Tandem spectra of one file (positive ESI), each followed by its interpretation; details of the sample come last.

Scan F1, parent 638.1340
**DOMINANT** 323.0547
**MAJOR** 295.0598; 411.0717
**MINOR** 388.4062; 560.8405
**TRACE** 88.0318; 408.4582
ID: Tentative formulas, best first: C27H28NO17+, score 0.87. Assuming C27H28NO17+: main product ions: 411.0717 C21H15O9+, 323.0547 C18H11O6+, 295.0598 C17H11O5+. Observed at 4.8 min.

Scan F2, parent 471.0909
**DOMINANT** 295.0597 [C17H11O5+]; 323.0538 [C18H11O6+]; 471.0891 [precursor]
**MAJOR** 131.0338 [C5H7O4+]
**MINOR** 98.1217; 107.9238; 163.0385 [C9H7O3+]; 185.0413; 249.0546 [C16H9O3+]; 277.0481; 309.0365; 337.3439; 337.3848
ID: Ion formula probably C23H19O11+. Confidence 0.60. Observed at 4.8 min.

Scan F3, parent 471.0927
**DOMINANT** 163.0387 [C9H7O3+]; 295.0594 [C17H11O5+]; 323.0543 [C18H11O6+]
**MAJOR** 131.0337 [C5H7O4+]; 309.0961
**TRACE** 213.0178; 249.0529; 277.0487 [C17H9O4+]
ID: Ion formula probably C23H19O11+. A better scan would help confirm this. Confidence 0.75. Observed at 4.9 min.

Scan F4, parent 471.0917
**DOMINANT** 163.0387 [C9H7O3+]
**MAJOR** 295.0594 [C17H11O5+]; 309.0961; 323.0545 [C18H11O6+]
**MINOR** 111.0440 [C6H7O2+]; 131.0336 [C5H7O4+]
**TRACE** 83.0495 [C5H7O+]; 249.0549; 277.0493
ID: Ion formula probably C23H19O11+. A better scan would help confirm this. Confidence 0.81. Observed at 4.8 min.

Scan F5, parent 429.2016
**DOMINANT** 429.2003 [precursor]
**MAJOR** 397.1747 [C22H25N2O5+ loss of CH4O]
**MINOR** 163.0386 [C9H7O3+]; 220.0961 [C12H14NO3+]; 295.0588; 323.0547
**TRACE** 54.9589; 94.8822; 104.8523; 137.0233 [C7H5O3+]; 161.0231; 173.0227; 210.1117 [C11H16NO3+]; 255.1303; 261.1223 [C14H17N2O3+]; 277.0472; 353.1477; 369.1798 [C21H25N2O4+ loss of C2H4O2]; 397.2222
ID: Ion formula probably C23H29N2O6+. Confidence 0.82. Observed at 4.8 min.

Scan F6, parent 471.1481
**DOMINANT** 163.0386 [C9H7O3+]; 295.0595; 309.0961 [C15H17O7+]; 323.0542 [C18H11O6+]
**MAJOR** 131.0337 [C5H7O4+]
**TRACE** 111.0442; 129.0546; 213.0188; 249.0542 [C16H9O3+]; 277.0492
ID: Ion formula probably C21H27O12+. Confidence 0.51. Observed at 4.9 min.

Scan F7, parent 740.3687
**DOMINANT** 85.0288 [C4H5O2+]; 129.0546 [C6H9O3+]; 189.1637 [C14H21+]; 235.1688 [C15H23O2+]
**MAJOR** 71.0496 [C4H7O+]; 145.0495 [C6H9O4+]; 147.0650 [C6H11O4+]; 161.1319 [C12H17+]; 217.1585 [C15H21O+]; 309.1168 [C12H21O9+]
**MINOR** 75.0444 [C3H7O2+]; 81.0704 [C6H9+]; 95.0860 [C7H11+]; 105.0703 [C8H9+]; 111.0441 [C6H7O2+]; 119.0855 [C9H11+]; 121.1010 [C9H13+]; 123.1167 [C9H15+]; 127.0393 [C6H7O3+]; 135.1171 [C10H15+]; 153.0906 [C9H13O2+]; 255.0869 [C12H15O6+]; 259.1706; 273.0973 [C12H17O7+]; 514.9807
ID: Ion formula probably C33H58NO17+. Confidence 0.51. Observed at 4.9 min.

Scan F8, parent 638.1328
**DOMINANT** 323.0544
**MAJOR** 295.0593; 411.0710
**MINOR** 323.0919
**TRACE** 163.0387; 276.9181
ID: Tentative formulas, best first: C27H28NO17+, score 0.28. Observed at 4.7 min.

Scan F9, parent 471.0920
**DOMINANT** 295.0598 [C17H11O5+]; 323.0541 [C18H11O6+]
**MAJOR** 131.0337 [C5H7O4+]; 163.0385 [C9H7O3+]
**MINOR** 94.1259; 277.0499 [C17H9O4+]; 401.6781; 422.2399; 458.1790
**TRACE** 51.0298; 71.0595; 83.9631; 171.9190; 253.0674
ID: Ion formula probably C23H19O11+. Confidence 0.60. Observed at 4.8 min.

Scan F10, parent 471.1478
**DOMINANT** 163.0387 [C9H7O3+]; 295.0595; 323.0543 [C18H11O6+]
**MAJOR** 131.0337 [C5H7O4+]; 309.0961 [C15H17O7+]
**TRACE** 111.0441; 213.0174; 277.0493; 369.1437
ID: Ion formula probably C21H27O12+. Confidence 0.51. Observed at 4.9 min.

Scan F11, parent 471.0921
**DOMINANT** 163.0386 [C9H7O3+]; 295.0594 [C17H11O5+]; 309.0961; 323.0543 [C18H11O6+]
**MAJOR** 131.0337 [C5H7O4+]
**MINOR** 369.1437
**TRACE** 111.0440 [C6H7O2+]; 213.0176; 249.0531; 277.0498
ID: Ion formula probably C23H19O11+. A better scan would help confirm this. Confidence 0.82. Observed at 4.9 min.

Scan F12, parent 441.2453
**DOMINANT** 441.2452 [precursor]
**MAJOR** 323.0541
**MINOR** 201.0370 [C6H10NaO6+]; 203.0526 [C6H12NaO6+]; 263.1971 [C15H28NaO2+]; 295.0597
**TRACE** 147.0270 [C3H8NaO5+]; 261.1817 [C15H26NaO2+]; 359.0791; 370.4385
ID: Ion C21H38NaO8+, likely [M+Na]+ of C21H38O8; structure open. A better scan would help confirm this. Confidence 0.92. Observed at 4.9 min.

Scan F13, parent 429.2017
**DOMINANT** 429.2012 [precursor]
**MAJOR** 397.1750 [C22H25N2O5+ loss of CH4O]
**MINOR** 220.0964 [C12H14NO3+]
**TRACE** 210.1124; 218.0804 [C12H12NO3+]; 261.1227 [C14H17N2O3+]; 295.0595; 299.1385; 323.0537; 353.1483 [C20H21N2O4+ loss of C3H8O2]; 369.1805 [C21H25N2O4+ loss of C2H4O2]
ID: Likely Carapanaubine, COC(=O)C1=COC(C)C2CN3CCC4(C(=O)Nc5cc(OC)c(OC)cc54)C3CC12 or a close isomer (C23H28N2O6, [M+H]+). Class: Indoles and derivatives. Confidence 0.80. Observed at 4.7 min.
Possible structures for C23H28N2O6 [M+H]+ (probability): 0.35 Carapanaubine, COC(=O)C1=COC(C)C2CN3CCC4(C(=O)Nc5cc(OC)c(OC)cc54)C3CC12; 0.25 Isomajdine, COC(=O)C1=COC(C)C2CN3CCC4(C(=O)Nc5c4ccc(OC)c5OC)C3CC12; 0.40 something else

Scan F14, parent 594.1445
**DOMINANT** 323.0543 [C18H11O6+]
**MAJOR** 131.0337 [C5H7O4+]; 295.0596 [C17H11O5+]
**TRACE** 411.0715
ID: Ion formula probably C26H28NO15+. Confidence 0.83. Observed at 4.9 min.

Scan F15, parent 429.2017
**DOMINANT** 429.2011 [precursor]
**MAJOR** 397.1750 [C22H25N2O5+ loss of CH4O]
**MINOR** 220.0965 [C12H14NO3+]
**TRACE** 163.0384; 178.0858 [C10H12NO2+]; 218.0809 [C12H12NO3+]; 261.1231 [C14H17N2O3+]; 295.0593; 299.1387 [C17H19N2O3+]; 323.0536; 353.1495 [C20H21N2O4+ loss of C3H8O2]; 369.1803
ID: Likely Carapanaubine, COC(=O)C1=COC(C)C2CN3CCC4(C(=O)Nc5cc(OC)c(OC)cc54)C3CC12 or a close isomer (C23H28N2O6, [M+H]+). Class: Indoles and derivatives. Confidence 0.80. Observed at 4.8 min.
Possible structures for C23H28N2O6 [M+H]+ (probability): 0.34 Carapanaubine, COC(=O)C1=COC(C)C2CN3CCC4(C(=O)Nc5cc(OC)c(OC)cc54)C3CC12; 0.25 Isomajdine, COC(=O)C1=COC(C)C2CN3CCC4(C(=O)Nc5c4ccc(OC)c5OC)C3CC12; 0.41 something else

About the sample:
Organism or sample type: Rhaphiolepis umbellata
Acquired on: Orbitrap Fusion
Run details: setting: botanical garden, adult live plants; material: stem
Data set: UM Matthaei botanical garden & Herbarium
